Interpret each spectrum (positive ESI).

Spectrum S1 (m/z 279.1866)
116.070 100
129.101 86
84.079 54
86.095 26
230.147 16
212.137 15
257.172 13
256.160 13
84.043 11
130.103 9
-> By mass alone: 116.070 C5H10NO2+, 86.095 C5H12N+, 84.079 C5H10N+. Possible markers: 86.095 (leucine or isoleucine immonium), 84.079 (lysine or pipecolate immonium). No confident formula. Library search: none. Elutes at 1.9 min.

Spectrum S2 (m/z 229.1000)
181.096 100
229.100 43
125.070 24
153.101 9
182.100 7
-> [M+H]+ of C10H16N2O2S; a weak lead is cyclo(methionylpropyl), CSCCC1NC(=O)C2CCCN2C1=O or something close to it. Elutes at 1.9 min.
Structure candidates for C10H16N2O2S [M+H]+, most likely first: cyclo(methionylpropyl), CSCCC1NC(=O)C2CCCN2C1=O: 60%; none of these: 40%
Annotated peaks: 125.070: C6H9N2O+; 153.101: C8H13N2O+ (C2H4OS lost); 181.096: C9H13N2O2+ (CH4S lost); 229.100: C10H17N2O2S+ precursor

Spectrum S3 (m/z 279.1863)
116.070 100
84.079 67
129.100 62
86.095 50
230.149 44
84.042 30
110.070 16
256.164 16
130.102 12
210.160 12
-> By mass alone: 116.070 C5H10NO2+, 86.095 C5H12N+, 84.079 C5H10N+. Possible markers: 86.095 (leucine or isoleucine immonium), 84.079 (lysine or pipecolate immonium). No confident formula. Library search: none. Elutes at 1.9 min.

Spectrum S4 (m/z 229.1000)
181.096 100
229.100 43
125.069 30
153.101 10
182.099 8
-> [M+H]+ of C10H16N2O2S; a weak lead is cyclo(methionylpropyl), CSCCC1NC(=O)C2CCCN2C1=O or something close to it. Elutes at 1.9 min.
Structure candidates for C10H16N2O2S [M+H]+, most likely first: cyclo(methionylpropyl), CSCCC1NC(=O)C2CCCN2C1=O: 60%; none of these: 40%
Annotated peaks: 125.069: C6H9N2O+; 153.101: C8H13N2O+ (C2H4OS lost); 181.096: C9H13N2O2+ (CH4S lost); 229.100: C10H17N2O2S+ precursor

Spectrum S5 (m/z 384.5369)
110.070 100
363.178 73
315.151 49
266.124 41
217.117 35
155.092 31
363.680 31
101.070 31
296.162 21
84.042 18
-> By mass alone: 101.070 C4H9N2O+. No confident formula. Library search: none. Elutes at 1.9 min.

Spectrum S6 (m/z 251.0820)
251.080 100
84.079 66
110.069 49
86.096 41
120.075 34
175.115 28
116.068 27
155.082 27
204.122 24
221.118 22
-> Composition C10H16N2NaO2S+; not identified further. This ion alone may not settle the call. Elutes at 1.9 min.

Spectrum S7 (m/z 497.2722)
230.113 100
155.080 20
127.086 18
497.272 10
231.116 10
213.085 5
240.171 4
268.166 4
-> [M+H]+ of C22H36N6O7; a weak lead is CCC(C)C(NC(=O)C1CCCN1C(=O)CN)C(=O)N1CCCC1C(=O)NC(CC(N)=O)C(=O)O or something close to it. Likely class: Polypeptides. Elutes at 1.9 min.
Structure candidates for C22H36N6O7 [M+H]+, most likely first: CCC(C)C(NC(=O)C1CCCN1C(=O)CN)C(=O)N1CCCC1C(=O)NC(CC(N)=O)C(=O)O: 30%; CC(C)CC(NC(=O)C1CCCN1C(=O)CN)C(=O)N1CCCC1C(=O)NC(CC(N)=O)C(=O)O (in silico): 10%; none of these: 60%
Annotated peaks: 127.086: C6H11N2O+; 230.113: C9H16N3O4+; 240.171: C12H22N3O2+; 268.166: C13H22N3O3+; 497.272: C22H37N6O7+ precursor

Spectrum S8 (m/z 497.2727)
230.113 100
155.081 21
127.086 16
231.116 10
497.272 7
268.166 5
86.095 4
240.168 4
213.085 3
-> [M+H]+ of C22H36N6O7; a weak lead is CCC(C)C(NC(=O)C1CCCN1C(=O)CN)C(=O)N1CCCC1C(=O)NC(CC(N)=O)C(=O)O or something close to it. Likely class: Polypeptides. Elutes at 1.9 min.
Structure candidates for C22H36N6O7 [M+H]+, most likely first: CCC(C)C(NC(=O)C1CCCN1C(=O)CN)C(=O)N1CCCC1C(=O)NC(CC(N)=O)C(=O)O: 30%; CC(C)CC(NC(=O)C1CCCN1C(=O)CN)C(=O)N1CCCC1C(=O)NC(CC(N)=O)C(=O)O (in silico): 10%; none of these: 60%
Annotated peaks: 86.095: C5H12N+; 127.086: C6H11N2O+; 155.081: C7H11N2O2+; 230.113: C9H16N3O4+; 268.166: C13H22N3O3+; 497.272: C22H37N6O7+ precursor

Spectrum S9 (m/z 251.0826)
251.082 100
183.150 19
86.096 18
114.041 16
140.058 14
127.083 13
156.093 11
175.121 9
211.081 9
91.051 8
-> Composition C10H16N2NaO2S+; not identified further. This ion alone may not settle the call. Elutes at 1.9 min.

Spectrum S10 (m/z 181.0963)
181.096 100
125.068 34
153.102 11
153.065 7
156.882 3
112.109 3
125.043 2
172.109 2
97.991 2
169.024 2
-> Tentative composition C9H13N2O2+. This scan alone may not settle the call. Elutes at 1.9 min.

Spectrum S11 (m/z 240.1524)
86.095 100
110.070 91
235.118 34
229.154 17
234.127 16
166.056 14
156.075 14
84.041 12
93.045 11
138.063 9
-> By mass alone: 86.095 C5H12N+. Possible markers: 86.095 (leucine or isoleucine immonium). No confident formula. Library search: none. Elutes at 2.0 min.

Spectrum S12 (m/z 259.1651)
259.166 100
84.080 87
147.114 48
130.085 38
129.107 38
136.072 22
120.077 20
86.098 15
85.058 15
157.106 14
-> C12H23N2O4+; most likely C12H22N2O4 as [M+H]+. No structure assigned. Elutes at 2.0 min.
Structure candidates for C12H22N2O4 [M+H]+, most likely first: N6-Cyclopentyloxycarbon-yl-lysine (Cyc), NC(CCCCNC(=O)OC1CCCC1)C(=O)O: 14%; none of these: 86%
Annotated peaks: 84.080: C5H10N+; 130.085: C6H12NO2+; 147.114: C6H15N2O2+; 259.166: C12H23N2O4+ precursor

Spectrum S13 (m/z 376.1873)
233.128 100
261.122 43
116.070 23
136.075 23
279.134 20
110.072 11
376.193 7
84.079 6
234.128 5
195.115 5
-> [M+H]+ of C19H25N3O5; a weak lead is Pro-Tyr-Pro, O=C(NC(Cc1ccc(O)cc1)C(=O)N1CCCC1C(=O)O)C1CCCN1 or something close to it. Elutes at 2.0 min.
Structure candidates for C19H25N3O5 [M+H]+, most likely first: Pro-Tyr-Pro, O=C(NC(Cc1ccc(O)cc1)C(=O)N1CCCC1C(=O)O)C1CCCN1: 57%; Tyr-Pro-Pro, NC(Cc1ccc(O)cc1)C(=O)N1CCCC1C(=O)N1CCCC1C(=O)O: 4%; none of these: 39%
Annotated peaks: 84.079: C5H10N+; 110.072: C5H8N3+; 116.070: C5H10NO2+; 136.075: C8H10NO+; 195.115: C15H15+; 233.128: C13H17N2O2+; 261.122: C14H17N2O3+; 279.134: C14H19N2O4+ (C5H7NO lost)

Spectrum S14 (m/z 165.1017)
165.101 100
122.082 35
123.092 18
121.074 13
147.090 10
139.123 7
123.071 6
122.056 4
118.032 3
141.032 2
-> C9H13N2O+; most likely C9H12N2O as [M+H]+. No structure assigned. Likely class: Diazines. This scan alone may not settle the call. Elutes at 2.0 min.
Annotated peaks: 123.092: C7H11N2+ (C2H2O lost); 147.090: C9H11N2+ (H2O lost); 165.101: C9H13N2O+ precursor

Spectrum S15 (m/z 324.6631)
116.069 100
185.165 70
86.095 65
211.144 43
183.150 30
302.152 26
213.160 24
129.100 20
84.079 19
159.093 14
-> By mass alone: 116.069 C5H10NO2+, 86.095 C5H12N+, 84.079 C5H10N+. Possible markers: 86.095 (leucine or isoleucine immonium), 84.079 (lysine or pipecolate immonium). No confident formula. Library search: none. Elutes at 2.0 min.

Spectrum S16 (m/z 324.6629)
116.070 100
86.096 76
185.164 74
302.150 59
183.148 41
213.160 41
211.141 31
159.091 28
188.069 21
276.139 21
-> By mass alone: 116.070 C5H10NO2+, 86.096 C5H12N+. Possible markers: 86.096 (leucine or isoleucine immonium). No confident formula. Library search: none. Elutes at 2.0 min.

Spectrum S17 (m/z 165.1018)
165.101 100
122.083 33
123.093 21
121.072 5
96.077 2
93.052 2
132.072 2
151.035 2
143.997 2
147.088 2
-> C9H13N2O+; most likely C9H12N2O as [M+H]+. No structure assigned. Likely class: Diazines. This scan alone may not settle the call. Elutes at 2.0 min.

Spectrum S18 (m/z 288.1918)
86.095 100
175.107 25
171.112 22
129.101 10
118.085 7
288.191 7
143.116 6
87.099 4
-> [M+H]+ of C13H25N3O4; a weak lead is Ile-Gly-Val, CCC(C)C(N)C(=O)NCC(=O)NC(C(=O)O)C(C)C or something close to it. Elutes at 2.0 min.
Structure candidates for C13H25N3O4 [M+H]+, most likely first: Ile-Gly-Val, CCC(C)C(N)C(=O)NCC(=O)NC(C(=O)O)C(C)C: 56%; Leu-Gly-Val, CC(C)CC(N)C(=O)NCC(=O)NC(C(=O)O)C(C)C: 6%; none of these: 38%
Annotated peaks: 86.095: C5H12N+; 118.085: C5H12NO2+; 129.101: C6H13N2O+; 143.116: C7H15N2O+; 171.112: C8H15N2O2+; 175.107: C7H15N2O3+; 288.191: C13H26N3O4+ precursor

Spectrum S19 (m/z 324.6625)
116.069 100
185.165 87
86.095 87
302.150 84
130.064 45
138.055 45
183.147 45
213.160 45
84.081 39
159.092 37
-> By mass alone: 116.069 C5H10NO2+, 84.081 C5H10N+. Possible markers: 84.081 (lysine or pipecolate immonium). No confident formula. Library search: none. Elutes at 2.0 min.

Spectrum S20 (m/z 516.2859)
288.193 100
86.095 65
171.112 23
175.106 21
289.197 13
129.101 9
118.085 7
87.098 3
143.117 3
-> By mass alone: 118.085 C5H12NO2+, 86.095 C5H12N+. Possible markers: 86.095 (leucine or isoleucine immonium). No confident formula. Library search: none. Elutes at 2.0 min.

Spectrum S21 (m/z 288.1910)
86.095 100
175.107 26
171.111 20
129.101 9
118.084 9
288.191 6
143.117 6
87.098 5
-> [M+H]+ of C13H25N3O4; a weak lead is Ile-Gly-Val, CCC(C)C(N)C(=O)NCC(=O)NC(C(=O)O)C(C)C or something close to it. Likely class: Polypeptides. Elutes at 2.0 min.
Structure candidates for C13H25N3O4 [M+H]+, most likely first: Ile-Gly-Val, CCC(C)C(N)C(=O)NCC(=O)NC(C(=O)O)C(C)C: 56%; Leu-Gly-Val, CC(C)CC(N)C(=O)NCC(=O)NC(C(=O)O)C(C)C: 6%; none of these: 38%
Annotated peaks: 86.095: C5H12N+; 118.084: C5H12NO2+; 129.101: C6H13N2O+; 143.117: C7H15N2O+; 171.111: C8H15N2O2+; 175.107: C7H15N2O3+; 288.191: C13H26N3O4+ precursor

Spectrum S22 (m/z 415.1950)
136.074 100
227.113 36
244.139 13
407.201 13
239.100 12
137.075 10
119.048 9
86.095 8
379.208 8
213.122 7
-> C19H28N4NaO5+; most likely C19H28N4O5 as [M+Na]+. No structure assigned. This ion alone may not settle the call. Elutes at 2.0 min.
Annotated peaks: 86.095: C5H12N+; 119.048: C8H7O+

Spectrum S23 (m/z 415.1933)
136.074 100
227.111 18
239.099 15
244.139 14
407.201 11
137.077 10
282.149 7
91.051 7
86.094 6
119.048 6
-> Tentative composition C19H28N4NaO5+. This ion alone may not settle the call. Elutes at 2.1 min.
Annotated peaks: 239.099: C9H16N2NaO4+

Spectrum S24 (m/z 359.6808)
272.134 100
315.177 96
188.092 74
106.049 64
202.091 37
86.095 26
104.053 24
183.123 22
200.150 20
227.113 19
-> By mass alone: 106.049 C3H8NO3+, 86.095 C5H12N+. Possible markers: 86.095 (leucine or isoleucine immonium). No confident formula. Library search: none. Elutes at 2.1 min.

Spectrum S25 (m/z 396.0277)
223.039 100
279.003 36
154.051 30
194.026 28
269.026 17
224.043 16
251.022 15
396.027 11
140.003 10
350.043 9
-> Ranked ion formulas (unconfirmed): C15H11FN3O7S+ (score 0.09, explains 98%). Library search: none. Elutes at 3.0 min.

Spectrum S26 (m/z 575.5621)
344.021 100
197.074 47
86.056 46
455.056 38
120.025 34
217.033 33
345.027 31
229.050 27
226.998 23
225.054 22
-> No confident formula. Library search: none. Elutes at 3.1 min.

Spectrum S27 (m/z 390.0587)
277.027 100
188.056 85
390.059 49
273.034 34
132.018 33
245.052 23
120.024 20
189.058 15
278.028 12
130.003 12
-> Ranked ion formulas (unconfirmed): C17H16N3O4S2+ (score 0.49, explains 92%); C13H16N3O9S+ (score 0.13, explains 92%). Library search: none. Elutes at 3.1 min.

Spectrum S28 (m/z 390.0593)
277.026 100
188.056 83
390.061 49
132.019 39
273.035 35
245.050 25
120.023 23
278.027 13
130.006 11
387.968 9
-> Ranked ion formulas (unconfirmed): C13H16N3O9S+ (score 0.20, explains 87%); C17H16N3O4S2+ (score 0.20, explains 87%). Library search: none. Elutes at 3.1 min.

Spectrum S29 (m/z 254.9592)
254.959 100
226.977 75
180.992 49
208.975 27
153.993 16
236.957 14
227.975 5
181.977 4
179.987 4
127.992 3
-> Likely inorganic or metal-containing ion. Elutes at 3.2 min.

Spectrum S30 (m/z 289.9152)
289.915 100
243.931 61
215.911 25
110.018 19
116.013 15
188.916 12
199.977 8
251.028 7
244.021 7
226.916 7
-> Likely inorganic or metal-containing ion. This scan alone may not settle the call. Elutes at 3.2 min.

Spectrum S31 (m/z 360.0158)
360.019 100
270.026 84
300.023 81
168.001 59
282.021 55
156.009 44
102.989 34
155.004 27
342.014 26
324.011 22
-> No confident formula. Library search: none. Elutes at 3.2 min.

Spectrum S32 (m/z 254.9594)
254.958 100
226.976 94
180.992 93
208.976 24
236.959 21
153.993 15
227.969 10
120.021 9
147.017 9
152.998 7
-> Likely inorganic or metal-containing ion. Elutes at 3.2 min.

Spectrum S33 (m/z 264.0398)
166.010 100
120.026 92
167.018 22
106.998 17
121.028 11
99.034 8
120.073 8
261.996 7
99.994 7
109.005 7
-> Ranked ion formulas (unconfirmed): C5H16NO7P2+ (score 0.23, explains 72%). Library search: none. Elutes at 3.3 min.

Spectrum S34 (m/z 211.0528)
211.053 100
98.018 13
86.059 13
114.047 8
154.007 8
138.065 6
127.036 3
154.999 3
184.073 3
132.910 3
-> By mass alone: 86.059 C4H8NO+. Ranked ion formulas (unconfirmed): C9H11N2O2S+ (score 0.63, explains 47%). If right, neutral C9H10N2O2S, [M+H]+. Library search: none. Elutes at 3.7 min.

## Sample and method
Species: Escherichia coli
MS platform: maXis 4G
Extract: solid-phase extraction, methanol eluate
Medium: tryptic soy broth
Material: culture supernatant
Data set: AMG Bloom Attack
Accession: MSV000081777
